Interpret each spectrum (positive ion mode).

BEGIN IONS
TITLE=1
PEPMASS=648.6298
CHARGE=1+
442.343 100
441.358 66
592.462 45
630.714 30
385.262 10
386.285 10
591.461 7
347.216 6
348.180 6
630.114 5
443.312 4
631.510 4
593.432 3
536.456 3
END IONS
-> The ion is C42H82NO3+. A better scan would help confirm this. Eluted at 1479 s.

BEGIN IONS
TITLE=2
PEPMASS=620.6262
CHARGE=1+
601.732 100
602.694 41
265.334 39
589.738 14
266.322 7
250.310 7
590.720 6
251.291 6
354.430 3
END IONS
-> Likely inorganic or metal-containing ion. A better scan would help confirm this. Eluted at 1500 s.

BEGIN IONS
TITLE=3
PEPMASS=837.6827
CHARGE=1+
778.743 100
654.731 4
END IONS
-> The ion is C47H95N2NaO6P+. A better scan would help confirm this. Some main peaks are unassigned, so the spectrum may be mixed. Eluted at 1463 s.

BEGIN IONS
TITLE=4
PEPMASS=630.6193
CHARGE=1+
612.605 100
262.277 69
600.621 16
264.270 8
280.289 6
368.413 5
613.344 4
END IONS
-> Ion formula probably C42H80NO2+. A better scan would help confirm this. Eluted at 1477 s.

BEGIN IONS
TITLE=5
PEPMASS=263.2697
132.139 100 C7H18NO+
104.993 4
146.155 2
END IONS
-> Ion formula probably C14H35N2O2+. Eluted at 1501 s.

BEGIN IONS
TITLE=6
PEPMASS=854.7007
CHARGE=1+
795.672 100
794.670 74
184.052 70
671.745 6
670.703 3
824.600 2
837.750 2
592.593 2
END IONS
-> Ion formula probably C50H97NO7P+. A better scan would help confirm this. Some main peaks are unassigned, so the spectrum may be mixed. Eluted at 1448 s.

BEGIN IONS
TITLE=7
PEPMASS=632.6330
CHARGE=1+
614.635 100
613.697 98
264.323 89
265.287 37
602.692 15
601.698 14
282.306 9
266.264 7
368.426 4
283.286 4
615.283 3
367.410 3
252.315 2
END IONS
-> The ion is C42H82NO2+. A better scan would help confirm this. Some main peaks are unassigned, so the spectrum may be mixed. Eluted at 1468 s.

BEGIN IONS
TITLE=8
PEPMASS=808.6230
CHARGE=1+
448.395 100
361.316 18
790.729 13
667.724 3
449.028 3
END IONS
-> The ion is C47H87NO7P+. A better scan would help confirm this. Eluted at 1443 s.

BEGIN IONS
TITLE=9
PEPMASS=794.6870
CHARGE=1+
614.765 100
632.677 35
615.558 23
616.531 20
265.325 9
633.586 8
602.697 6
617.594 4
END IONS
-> The ion is C48H92NO7+. A better scan would help confirm this. Some main peaks are unassigned, so the spectrum may be mixed. Eluted at 1464 s.

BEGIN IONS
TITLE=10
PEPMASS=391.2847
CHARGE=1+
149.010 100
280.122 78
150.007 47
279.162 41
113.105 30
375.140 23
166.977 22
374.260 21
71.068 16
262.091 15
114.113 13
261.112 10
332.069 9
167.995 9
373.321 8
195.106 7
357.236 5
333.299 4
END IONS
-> Ion formula probably C24H39O4+. A better scan would help confirm this. Some main peaks are unassigned, so the spectrum may be mixed. Eluted at 1487 s.

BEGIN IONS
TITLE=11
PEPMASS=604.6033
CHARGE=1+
586.592 100 C40H76NO+
264.286 53
236.250 26
574.601 16
282.283 5
587.222 4
250.270 3
604.599 3 C40H78NO2+ (precursor)
340.373 3
368.436 2
END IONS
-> Likely the lipid Cer 40:1;O2 (C40H79NO3, [M+H-H2O]+). A better scan would help confirm this. Eluted at 1477 s.

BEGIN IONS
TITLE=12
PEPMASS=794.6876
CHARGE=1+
614.603 100 C42H78O2+•
264.270 53 C18H34N+
632.616 27 C45H78N+
616.644 16
669.693 10 C47H89O+
602.640 5
670.657 5
368.367 3
615.245 2
END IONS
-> Likely the lipid HexCer 42:1;O2 (C48H93NO8, [M+H-H2O]+). A better scan would help confirm this. Eluted at 1474 s.

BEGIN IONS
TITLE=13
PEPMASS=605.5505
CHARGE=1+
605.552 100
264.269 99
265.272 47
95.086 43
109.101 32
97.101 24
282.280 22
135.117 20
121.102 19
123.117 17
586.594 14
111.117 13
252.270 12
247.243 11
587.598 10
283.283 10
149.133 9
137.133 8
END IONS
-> Ion formula probably C39H73O4+. A better scan would help confirm this. Eluted at 1461 s.

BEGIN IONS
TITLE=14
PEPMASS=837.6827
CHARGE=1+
654.618 100
778.610 43 C44H86NNaO6P+
837.689 23 C47H95N2NaO6P+ (precursor)
146.982 10 C2H5NaO4P+
614.625 3
632.636 2
END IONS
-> Likely the lipid SM 42:1;O2 (C47H95N2O6P, [M+Na]+). Eluted at 1463 s.

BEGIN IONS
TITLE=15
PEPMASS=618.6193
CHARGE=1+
600.584 100 C41H76O2+•
264.245 50
618.627 43 C41H80NO2+ (precursor)
588.594 14
250.248 13
601.383 11
282.254 5
236.229 3
354.308 3
583.319 3
558.304 2
END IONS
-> Ion C41H80NO2+, likely [M+H-H2O]+ of C41H81NO3; structure open. A better scan would help confirm this. Eluted at 1506 s.

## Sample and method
Organism: Homo sapiens
MS platform: LTQ Velos ETD
Material: blood plasma
Clinical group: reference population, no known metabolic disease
Method: LC-MS/MS lipidomics positive mode
Data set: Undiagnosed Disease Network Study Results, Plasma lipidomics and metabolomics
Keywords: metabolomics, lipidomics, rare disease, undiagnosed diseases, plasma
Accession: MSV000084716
